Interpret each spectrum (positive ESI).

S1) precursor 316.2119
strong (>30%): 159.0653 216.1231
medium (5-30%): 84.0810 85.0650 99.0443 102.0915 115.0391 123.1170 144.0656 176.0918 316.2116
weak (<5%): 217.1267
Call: Tentatively COC(=O)CCC(=O)OCCN1C(C)(C)CC(O)CC1(C)C (C16H29NO5, [M+H]+). Observed at 5.2 min.
Assigned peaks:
m/z 84.0810 C5H10N+
m/z 85.0650 C5H9O+
m/z 99.0443 C5H7O2+
m/z 102.0915 C5H12NO+
m/z 115.0391 C5H7O3+
m/z 123.1170 C9H15+
m/z 144.0656 C6H10NO3+
m/z 159.0653 C7H11O4+
m/z 176.0918 C7H14NO4+
m/z 216.1231 C10H18NO4+
m/z 316.2116 precursor
Chance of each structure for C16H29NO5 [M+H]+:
COC(=O)CCC(=O)OCCN1C(C)(C)CC(O)CC1(C)C: 66%
C=C(CC(=O)OC)OOCCN1C(C)(C)CC(O)CC1(C)C: 6%
COC(=O)CCC(=O)OCCN1C(C)(C)CCC(O)C1(C)C: 3%
other: 25%

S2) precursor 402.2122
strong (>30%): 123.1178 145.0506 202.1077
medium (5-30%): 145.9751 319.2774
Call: Likely formula C19H31NO8 ([M+H]+, ion C19H32NO8+). Class: Carboxylic acids and derivatives. This scan alone may not settle the call. Observed at 5.6 min.
Assigned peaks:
m/z 123.1178 C9H15+
m/z 145.0506 C6H9O4+
m/z 202.1077 C9H16NO4+
Chance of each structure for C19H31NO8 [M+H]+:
CC1(C)CC(OC(=O)CCC(=O)O)CC(C)(C)N1CCOC(=O)CCC(=O)O (in silico): 20%
other: 80%

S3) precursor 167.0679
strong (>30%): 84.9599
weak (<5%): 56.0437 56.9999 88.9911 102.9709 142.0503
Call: Best ion formula, uncertain: C7H12NaO3+. Another ion of the same compound would help confirm this. Some main peaks are unassigned, so the spectrum may be mixed. Observed at 6.2 min.

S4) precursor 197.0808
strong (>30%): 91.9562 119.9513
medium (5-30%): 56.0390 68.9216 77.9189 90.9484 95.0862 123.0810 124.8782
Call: Likely formula C10H12O4 ([M+H]+, ion C10H13O4+). Some main peaks are unassigned, so the spectrum may be mixed. Observed at 6.4 min.

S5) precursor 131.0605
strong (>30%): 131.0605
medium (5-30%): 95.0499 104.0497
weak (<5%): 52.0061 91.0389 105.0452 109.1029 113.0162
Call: Likely formula C8H6N2 ([M+H]+, ion C8H7N2+). Observed at 6.6 min.
Assigned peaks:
m/z 104.0497 C7H6N+
m/z 105.0452 C6H5N2+
m/z 131.0605 precursor

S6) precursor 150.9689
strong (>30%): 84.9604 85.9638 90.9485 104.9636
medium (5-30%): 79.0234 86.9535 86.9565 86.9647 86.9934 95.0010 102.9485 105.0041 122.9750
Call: Likely inorganic or metal-containing ion. Observed at 7.4 min.

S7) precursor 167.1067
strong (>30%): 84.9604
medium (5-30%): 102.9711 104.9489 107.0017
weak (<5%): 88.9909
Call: Best ion formula, uncertain: C10H15O2+. Some main peaks are unassigned, so the spectrum may be mixed. Observed at 8.0 min.

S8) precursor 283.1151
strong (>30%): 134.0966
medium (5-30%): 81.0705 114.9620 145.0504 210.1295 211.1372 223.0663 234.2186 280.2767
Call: By mass alone: 134.0966 C9H12N+, 81.0705 C6H9+. Observed at 8.2 min.

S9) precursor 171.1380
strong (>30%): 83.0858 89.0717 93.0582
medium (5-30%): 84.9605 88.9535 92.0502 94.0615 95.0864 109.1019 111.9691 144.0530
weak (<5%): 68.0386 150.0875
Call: Likely formula C10H18O2 ([M+H]+, ion C10H19O2+). Some main peaks are unassigned, so the spectrum may be mixed. Observed at 8.4 min.

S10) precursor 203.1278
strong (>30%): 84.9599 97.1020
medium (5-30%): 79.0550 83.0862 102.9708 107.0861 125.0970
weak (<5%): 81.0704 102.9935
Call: Ion formula C10H19O4+; adduct and structure open. Some main peaks are unassigned, so the spectrum may be mixed. Observed at 8.4 min.

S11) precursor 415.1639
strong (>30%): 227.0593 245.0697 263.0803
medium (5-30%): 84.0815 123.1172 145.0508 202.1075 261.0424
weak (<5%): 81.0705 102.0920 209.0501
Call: By mass alone: 145.0508 C7H5N4+, 123.1172 C9H15+. Observed at 8.4 min.

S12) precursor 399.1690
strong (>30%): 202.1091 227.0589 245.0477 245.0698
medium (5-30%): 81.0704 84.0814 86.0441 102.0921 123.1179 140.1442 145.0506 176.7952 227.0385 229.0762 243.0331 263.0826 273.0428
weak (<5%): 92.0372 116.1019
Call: By mass alone: 84.0814 C5H10N+, 81.0704 C6H9+. Observed at 8.5 min.

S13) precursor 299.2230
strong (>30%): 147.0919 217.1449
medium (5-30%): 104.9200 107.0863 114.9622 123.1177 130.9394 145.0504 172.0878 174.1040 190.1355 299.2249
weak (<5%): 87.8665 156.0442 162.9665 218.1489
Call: By mass alone: 172.0878 C10H10N3+, 147.0919 C9H11N2+. Ranked ion formulas (unconfirmed): C18H27N4+ 0.29. Observed at 8.5 min.

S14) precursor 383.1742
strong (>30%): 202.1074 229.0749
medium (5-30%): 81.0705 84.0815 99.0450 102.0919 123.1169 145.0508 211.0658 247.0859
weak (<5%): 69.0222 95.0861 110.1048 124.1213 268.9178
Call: By mass alone: 145.0508 C7H5N4+, 123.1169 C9H15+, 102.0919 C5H12NO+, 81.0705 C6H9+. Observed at 8.5 min.

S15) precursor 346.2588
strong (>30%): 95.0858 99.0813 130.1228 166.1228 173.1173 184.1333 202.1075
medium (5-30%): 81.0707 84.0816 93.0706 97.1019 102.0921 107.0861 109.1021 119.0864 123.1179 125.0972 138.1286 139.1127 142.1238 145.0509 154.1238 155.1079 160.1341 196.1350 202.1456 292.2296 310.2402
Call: Best ion formula, uncertain: C18H36NO5+. Observed at 8.5 min.
Assigned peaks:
m/z 81.0707 C6H9+
m/z 84.0816 C5H10N+
m/z 93.0706 C7H9+
m/z 95.0858 C7H11+
m/z 97.1019 C7H13+
m/z 99.0813 C6H11O+
m/z 102.0921 C5H12NO+
m/z 107.0861 C8H11+
m/z 109.1021 C8H13+
m/z 119.0864 C9H11+
m/z 123.1179 C9H15+
m/z 125.0972 C8H13O+
m/z 130.1228 C7H16NO+
m/z 138.1286 C9H16N+
m/z 139.1127 C9H15O+
m/z 142.1238 C8H16NO+
m/z 154.1238 C9H16NO+
m/z 155.1079 C9H15O2+
m/z 160.1341 C8H18NO2+
m/z 166.1228 C10H16NO+
m/z 173.1173 C9H17O3+
m/z 184.1333 C10H18NO2+
m/z 202.1075 C9H16NO4+

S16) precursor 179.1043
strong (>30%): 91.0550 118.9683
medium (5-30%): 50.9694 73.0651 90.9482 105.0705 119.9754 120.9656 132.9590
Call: By mass alone: 105.0705 C8H9+, 73.0651 C4H9O+. Observed at 8.6 min.

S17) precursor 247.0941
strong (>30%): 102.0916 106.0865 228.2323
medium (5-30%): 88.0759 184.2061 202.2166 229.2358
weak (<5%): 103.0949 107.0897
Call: Best ion formula, uncertain: C12H16NaO4+. Another ion of the same compound would help confirm this. Observed at 8.8 min.

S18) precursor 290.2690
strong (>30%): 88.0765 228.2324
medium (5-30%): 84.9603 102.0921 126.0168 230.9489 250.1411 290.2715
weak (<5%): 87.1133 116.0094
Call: [M+H]+ of C16H35NO3; a weak lead is 2-[decyl-[2-(2-hydroxyethoxy)ethyl]amino]ethanol, CCCCCCCCCCN(CCO)CCOCCO or something close to it. Class: Organonitrogen compounds. Observed at 8.9 min.
Assigned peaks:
m/z 88.0765 C4H10NO+
m/z 102.0921 C5H12NO+
m/z 228.2324 C14H30NO+
m/z 290.2715 precursor
Chance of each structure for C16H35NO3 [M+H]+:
2-[decyl-[2-(2-hydroxyethoxy)ethyl]amino]ethanol, CCCCCCCCCCN(CCO)CCOCCO: 66%
other: 34%

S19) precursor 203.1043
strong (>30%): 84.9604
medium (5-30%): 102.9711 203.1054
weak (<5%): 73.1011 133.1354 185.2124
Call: Ion formula C11H16NaO2+; adduct and structure open. Another ion of the same compound would help confirm this. Some main peaks are unassigned, so the spectrum may be mixed. Observed at 8.9 min.

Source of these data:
Mass spectrometer: Thermo Fusion
Material: metabolite standards
Run type: standard
Dataset: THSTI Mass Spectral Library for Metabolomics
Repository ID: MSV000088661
